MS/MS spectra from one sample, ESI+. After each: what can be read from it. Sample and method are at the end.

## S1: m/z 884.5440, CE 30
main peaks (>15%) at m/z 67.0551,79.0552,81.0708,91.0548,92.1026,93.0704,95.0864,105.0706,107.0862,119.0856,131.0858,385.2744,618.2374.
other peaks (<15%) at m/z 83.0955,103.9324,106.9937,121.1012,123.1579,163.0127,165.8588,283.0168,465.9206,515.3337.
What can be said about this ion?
Tentative composition C50H79NO10P+. RT 2.3 min.
Annotated peaks: 385.2744: C18H42O6P+ | 283.0168: C15H8O4P+ | 131.0858: C10H11+ | 121.1012: C9H13+ | 119.0856: C9H11+ | 107.0862: C8H11+ | 105.0706: C8H9+ | 95.0864: C7H11+ | 93.0704: C7H9+ | 91.0548: C7H7+ | 81.0708: C6H9+ | 79.0552: C6H7+ | 67.0551: C5H7+

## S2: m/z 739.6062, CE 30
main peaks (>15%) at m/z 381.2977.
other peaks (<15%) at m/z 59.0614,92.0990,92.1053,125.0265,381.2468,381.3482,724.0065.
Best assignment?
Ion formula C42H84NaO8+; adduct and structure open. Another ion of the same compound would help confirm this. RT 2.3 min.

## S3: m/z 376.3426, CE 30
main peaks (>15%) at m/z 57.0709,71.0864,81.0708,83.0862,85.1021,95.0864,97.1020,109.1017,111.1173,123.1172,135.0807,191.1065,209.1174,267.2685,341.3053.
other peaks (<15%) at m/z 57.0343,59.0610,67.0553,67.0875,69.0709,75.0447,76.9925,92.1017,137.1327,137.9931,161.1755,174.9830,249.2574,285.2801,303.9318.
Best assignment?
Tentatively the lipid MG 18:0 (C21H42O4, [M+NH4]+). RT 2.3 min.
Annotated peaks: 285.2801: C18H37O2+ | 137.1327: C10H17+ | 135.0807: C9H11O+ | 123.1172: C9H15+ | 111.1173: C8H15+ | 109.1017: C8H13+ | 97.1020: C7H13+ | 95.0864: C7H11+ | 85.1021: C6H13+ | 83.0862: C6H11+ | 81.0708: C6H9+ | 75.0447: C3H7O2+ | 71.0864: C5H11+ | 69.0709: C5H9+ | 67.0553: C5H7+ | 57.0709: C4H9+ | 57.0343: C3H5O+

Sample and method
Species: Homo sapiens
Instrument: Thermo Q Exactive Orbitrap
Sample metadata: method: positive ion mode, C18 reversed phase; material: melanoma cells; extract: methanol; strain: A375; chromatography: Reversed phase; Phenomenex Kinetex C18 (30 x 2.1mm,1.7 um)
Title: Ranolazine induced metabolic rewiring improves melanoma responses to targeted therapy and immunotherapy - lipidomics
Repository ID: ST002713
